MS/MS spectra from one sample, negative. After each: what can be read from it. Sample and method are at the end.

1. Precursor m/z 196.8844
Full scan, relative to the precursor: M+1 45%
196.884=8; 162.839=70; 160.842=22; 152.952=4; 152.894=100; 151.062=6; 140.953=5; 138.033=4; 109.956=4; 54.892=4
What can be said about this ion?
Likely inorganic or metal-containing ion. Estimated probability 0.80. Eluted at 1.6 min. Collision energy 30.

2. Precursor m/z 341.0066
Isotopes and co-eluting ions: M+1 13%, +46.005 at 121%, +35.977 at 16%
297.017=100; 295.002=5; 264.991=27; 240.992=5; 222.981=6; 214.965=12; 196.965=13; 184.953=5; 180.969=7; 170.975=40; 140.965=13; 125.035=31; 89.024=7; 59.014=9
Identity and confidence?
Likely metal adduct ion. Estimated probability 0.56. Eluted at 1.6 min. Collision energy 30.

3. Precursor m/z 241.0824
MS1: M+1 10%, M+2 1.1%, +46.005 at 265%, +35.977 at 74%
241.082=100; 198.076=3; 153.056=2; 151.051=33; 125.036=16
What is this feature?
Tentatively Thymidine, Cc1cn(C2CC(O)C(CO)O2)c(=O)[nH]c1=O (C10H14N2O5, [M-H]-). Class: Pyrimidine nucleosides. Estimated probability 0.54. Eluted at 1.6 min. Collision energy 30.
Chance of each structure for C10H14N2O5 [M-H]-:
Thymidine, Cc1cn(C2CC(O)C(CO)O2)c(=O)[nH]c1=O, p=0.54
CC=C1C(=O)NC(=O)N1C1CC(O)C(CO)O1, p=0.19
Cc1cn(C2CC(O)(CO)CO2)c(=O)[nH]c1=O, p=0.05
Cc1cn(C2OCC(O)C2CO)c(=O)nc1O, p=0.03
other, p=0.19
Peak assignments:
241.082 C10H13N2O5- precursor
151.051 C7H7N2O2- (C3H6O3 lost)
125.036 C5H5N2O2-

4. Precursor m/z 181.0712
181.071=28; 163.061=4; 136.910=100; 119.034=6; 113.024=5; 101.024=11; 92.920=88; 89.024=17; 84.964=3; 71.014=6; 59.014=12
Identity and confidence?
Ion formula C6H13O6-; adduct and structure open. Some main peaks are unassigned, so the spectrum may be mixed. The spectrum may be mixed. Eluted at 1.6 min. Collision energy 30.

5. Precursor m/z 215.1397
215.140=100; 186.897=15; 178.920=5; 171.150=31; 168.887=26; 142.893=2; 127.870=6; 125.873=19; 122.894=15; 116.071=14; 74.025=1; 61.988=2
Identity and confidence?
[M-H]- of C10H20N2O3; a weak lead is Valylvaline, CC(C)C(N)C(=O)NC(C(=O)O)C(C)C or something close to it. The spectrum may be mixed. Eluted at 1.6 min. Collision energy 30.

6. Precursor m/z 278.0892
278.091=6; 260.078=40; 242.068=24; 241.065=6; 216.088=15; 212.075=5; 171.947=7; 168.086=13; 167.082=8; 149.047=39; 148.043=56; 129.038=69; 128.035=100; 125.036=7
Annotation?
Likely gamma-Glutamylmethionine, CSCCC(NC(=O)CCC(N)C(=O)O)C(=O)O (C10H18N2O5S, [M-H]-). Class: Carboxylic acids and derivatives. The selected precursor is its M+1 isotope peak. Estimated probability 0.75. The spectrum may be mixed. Eluted at 1.6 min. Collision energy 30.

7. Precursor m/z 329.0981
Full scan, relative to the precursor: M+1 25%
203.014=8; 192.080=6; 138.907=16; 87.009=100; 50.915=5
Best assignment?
Small ions: 87.009 C3H3O3-. Formula candidates: C13H17N2O8- (47% of fragment height). Eluted at 1.6 min. Collision energy 30.

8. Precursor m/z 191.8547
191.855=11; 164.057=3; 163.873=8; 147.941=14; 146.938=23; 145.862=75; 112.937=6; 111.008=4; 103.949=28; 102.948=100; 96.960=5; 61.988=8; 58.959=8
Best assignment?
Likely inorganic or metal-containing ion. Estimated probability 0.80. Eluted at 1.6 min. Collision energy 30.

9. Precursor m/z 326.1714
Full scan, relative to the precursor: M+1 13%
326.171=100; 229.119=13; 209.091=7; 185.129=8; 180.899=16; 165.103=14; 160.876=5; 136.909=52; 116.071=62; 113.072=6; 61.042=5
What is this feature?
Small ions: 165.103 C9H13N2O-, 116.071 C5H10NO2-, 113.072 C5H9N2O-. Eluted at 1.6 min. Collision energy 30.

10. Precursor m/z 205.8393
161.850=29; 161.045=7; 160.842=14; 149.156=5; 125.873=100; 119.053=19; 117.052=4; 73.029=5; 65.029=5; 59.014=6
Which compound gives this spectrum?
Likely inorganic or metal-containing ion. Estimated probability 0.80. Eluted at 1.7 min. Collision energy 30.

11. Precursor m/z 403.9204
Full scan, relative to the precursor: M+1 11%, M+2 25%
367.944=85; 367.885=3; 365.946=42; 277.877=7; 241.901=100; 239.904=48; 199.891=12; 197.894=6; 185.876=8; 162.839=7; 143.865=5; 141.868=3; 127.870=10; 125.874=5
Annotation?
Likely inorganic or metal-containing ion. Estimated probability 0.80. Eluted at 1.7 min. Collision energy 30.

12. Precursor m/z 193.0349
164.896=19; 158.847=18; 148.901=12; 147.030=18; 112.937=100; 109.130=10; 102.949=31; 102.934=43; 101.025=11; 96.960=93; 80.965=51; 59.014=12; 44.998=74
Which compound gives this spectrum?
Best ion formula, uncertain: C6H9O7-. Some main peaks are unassigned, so the spectrum may be mixed. The spectrum may be mixed. Eluted at 1.7 min. Collision energy 30.

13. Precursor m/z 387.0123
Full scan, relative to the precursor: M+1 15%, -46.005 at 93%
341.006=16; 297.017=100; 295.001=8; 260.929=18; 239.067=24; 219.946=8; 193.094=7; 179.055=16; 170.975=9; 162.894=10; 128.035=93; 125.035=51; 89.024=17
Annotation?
Neutral losses: CH2O2 to 341.006. Small ions: 128.035 C5H6NO3-, 125.035 C5H5N2O2-, 89.024 C3H5O3-. Eluted at 1.6 min. Collision energy 30.

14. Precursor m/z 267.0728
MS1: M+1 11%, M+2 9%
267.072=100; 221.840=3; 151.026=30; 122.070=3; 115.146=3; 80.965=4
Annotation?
Best ion formula, uncertain: C10H11N4O5-. Estimated probability 0.62. Eluted at 1.6 min. Collision energy 30.
Peak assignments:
267.072 C10H11N4O5- precursor
151.026 C5H3N4O2-

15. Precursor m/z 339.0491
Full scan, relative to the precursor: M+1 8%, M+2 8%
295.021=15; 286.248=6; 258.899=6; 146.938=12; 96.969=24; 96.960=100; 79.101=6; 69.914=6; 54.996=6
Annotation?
Likely inorganic or metal-containing ion. Estimated probability 0.80. Eluted at 1.6 min. Collision energy 30.

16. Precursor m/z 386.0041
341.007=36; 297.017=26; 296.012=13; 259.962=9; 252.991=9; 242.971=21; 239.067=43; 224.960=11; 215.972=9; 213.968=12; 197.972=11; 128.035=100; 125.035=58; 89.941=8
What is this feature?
Small ions: 128.035 C5H6NO3-, 125.035 C5H5N2O2-. Eluted at 1.6 min. Collision energy 30.

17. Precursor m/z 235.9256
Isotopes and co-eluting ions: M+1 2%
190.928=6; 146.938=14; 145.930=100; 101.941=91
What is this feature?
Likely inorganic or metal-containing ion. Estimated probability 0.80. Eluted at 1.7 min. Collision energy 30.

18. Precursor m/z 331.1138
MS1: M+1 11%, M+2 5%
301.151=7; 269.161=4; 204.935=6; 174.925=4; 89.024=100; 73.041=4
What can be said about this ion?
Best ion formula, uncertain: C13H19N2O8-. A better scan would help confirm this. Estimated probability 0.72. Eluted at 1.6 min. Collision energy 30.
Peak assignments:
89.024 C3H5O3-

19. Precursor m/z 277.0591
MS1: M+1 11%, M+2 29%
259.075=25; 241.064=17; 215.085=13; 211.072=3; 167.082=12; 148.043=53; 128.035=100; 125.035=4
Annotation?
Likely Thymidine, Cc1cn(C2CC(O)C(CO)O2)c(=O)[nH]c1=O (C10H14N2O5, [M+Cl]-). Estimated probability 0.87. Eluted at 1.7 min. Collision energy 30.
Chance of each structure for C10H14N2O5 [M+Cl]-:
Thymidine, Cc1cn(C2CC(O)C(CO)O2)c(=O)[nH]c1=O, p=0.87
other, p=0.13
Peak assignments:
167.082 C8H11N2O2-
128.035 C5H6NO3-

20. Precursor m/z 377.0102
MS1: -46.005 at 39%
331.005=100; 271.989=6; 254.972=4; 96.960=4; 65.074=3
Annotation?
Neutral losses: CH2O2 to 331.005. Formula candidates: C12H13N2O8S2- (80% of fragment height). Eluted at 1.6 min. Collision energy 30.

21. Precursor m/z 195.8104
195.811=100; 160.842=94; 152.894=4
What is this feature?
Likely inorganic or metal-containing ion. A better scan would help confirm this. Estimated probability 0.75. Eluted at 1.6 min. Collision energy 30.

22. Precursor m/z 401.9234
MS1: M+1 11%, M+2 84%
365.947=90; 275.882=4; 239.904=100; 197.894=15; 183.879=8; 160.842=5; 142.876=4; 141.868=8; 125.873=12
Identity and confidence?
Likely inorganic or metal-containing ion. Estimated probability 0.80. Eluted at 1.7 min. Collision energy 30.

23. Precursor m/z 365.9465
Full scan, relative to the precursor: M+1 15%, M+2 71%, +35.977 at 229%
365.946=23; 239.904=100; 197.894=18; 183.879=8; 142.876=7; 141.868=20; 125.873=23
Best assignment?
Likely inorganic or metal-containing ion. Estimated probability 0.80. Eluted at 1.7 min. Collision energy 30.

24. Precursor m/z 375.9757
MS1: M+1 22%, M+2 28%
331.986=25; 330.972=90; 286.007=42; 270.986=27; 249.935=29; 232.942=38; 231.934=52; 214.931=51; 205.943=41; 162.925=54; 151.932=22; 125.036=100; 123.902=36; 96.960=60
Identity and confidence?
Likely inorganic or metal-containing ion. Estimated probability 0.80. Eluted at 1.6 min. Collision energy 30.

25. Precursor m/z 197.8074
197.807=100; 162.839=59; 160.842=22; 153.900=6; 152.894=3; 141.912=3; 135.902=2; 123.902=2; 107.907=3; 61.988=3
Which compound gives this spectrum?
Likely inorganic or metal-containing ion. A better scan would help confirm this. Estimated probability 0.78. Eluted at 1.6 min. Collision energy 30.

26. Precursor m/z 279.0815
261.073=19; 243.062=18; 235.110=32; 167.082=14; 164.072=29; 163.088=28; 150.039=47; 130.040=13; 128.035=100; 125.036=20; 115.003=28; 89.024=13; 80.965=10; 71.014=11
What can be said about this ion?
Neutral losses: C5H7NO3 to 150.039. Small ions: 167.082 C8H11N2O2-, 128.035 C5H6NO3-, 125.036 C5H5N2O2-, 115.003 C4H3O4-, 89.024 C3H5O3-, 71.014 C3H3O2-. The spectrum may be mixed. Eluted at 1.6 min. Collision energy 30.

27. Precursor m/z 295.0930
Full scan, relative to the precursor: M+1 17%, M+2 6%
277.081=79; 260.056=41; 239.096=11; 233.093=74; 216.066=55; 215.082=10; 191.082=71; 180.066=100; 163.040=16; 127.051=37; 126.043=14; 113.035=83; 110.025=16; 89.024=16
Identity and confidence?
Likely Aspartyltyrosine, NC(CC(=O)O)C(=O)NC(Cc1ccc(O)cc1)C(=O)O or a close isomer (C13H16N2O6, [M-H]-). Class: Carboxylic acids and derivatives. Estimated probability 0.74. Eluted at 1.6 min. Collision energy 30.
Chance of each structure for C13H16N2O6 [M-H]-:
Aspartyltyrosine, NC(CC(=O)O)C(=O)NC(Cc1ccc(O)cc1)C(=O)O, p=0.74
other, p=0.26
Peak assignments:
260.056 C13H10NO5- (H2O + NH3 lost)
233.093 C12H13N2O3- (CH2O3 lost)
216.066 C12H10NO3- (CH5NO3 lost)
215.082 C12H11N2O2- (CH4O4 lost)
191.082 C10H11N2O2-
180.066 C9H10NO3-
163.040 C9H7O3-
127.051 C5H7N2O2-
126.043 C5H6N2O2-•
113.035 C4H5N2O2-
110.025 C5H4NO2-
89.024 C3H5O3-

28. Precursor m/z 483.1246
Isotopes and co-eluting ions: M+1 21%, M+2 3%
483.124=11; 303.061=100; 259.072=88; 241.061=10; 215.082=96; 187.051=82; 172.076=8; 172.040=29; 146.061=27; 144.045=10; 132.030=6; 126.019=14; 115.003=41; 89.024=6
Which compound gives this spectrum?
[M-H]- of C20H24N2O12; a weak lead is O=C(O)CC(NC(=O)CC1(OC2OC(CO)C(O)C(O)C2O)C(=O)Nc2ccccc21)C(=O)O or something close to it. Class: Carboxylic acids and derivatives. Estimated probability 0.64. Eluted at 1.6 min. Collision energy 30.
Chance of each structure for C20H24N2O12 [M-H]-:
O=C(O)CC(NC(=O)CC1(OC2OC(CO)C(O)C(O)C2O)C(=O)Nc2ccccc21)C(=O)O, p=0.64
other, p=0.36
Peak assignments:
483.124 C20H23N2O12- precursor
303.061 C14H11N2O6-
259.072 C13H11N2O4-
241.061 C13H9N2O3-
215.082 C12H11N2O2-
187.051 C10H7N2O2-
172.076 C11H10NO-
172.040 C10H6NO2-
146.061 C9H8NO-
144.045 C9H6NO-
132.030 C4H6NO4-
126.019 C5H4NO3-
115.003 C4H3O4-
89.024 C3H5O3-

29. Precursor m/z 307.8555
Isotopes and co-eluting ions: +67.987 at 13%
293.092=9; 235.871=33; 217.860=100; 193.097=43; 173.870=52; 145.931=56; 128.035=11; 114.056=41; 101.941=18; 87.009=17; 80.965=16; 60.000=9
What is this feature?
Likely inorganic or metal-containing ion. Estimated probability 0.80. Eluted at 1.6 min. Collision energy 30.

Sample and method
Organism or sample type: Mus musculus
MS platform: Thermo Orbitrap Exploris 120
Study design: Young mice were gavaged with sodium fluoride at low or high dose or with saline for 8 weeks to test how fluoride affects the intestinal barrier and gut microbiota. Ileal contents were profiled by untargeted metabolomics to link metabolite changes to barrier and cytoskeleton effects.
Sample: treatment: sodium fluoride (gavage); strain: C57BL/6J; dose: 24 mg/kg; time: 8 weeks; extract: 80% methanol-water; material: ileal contents
Project: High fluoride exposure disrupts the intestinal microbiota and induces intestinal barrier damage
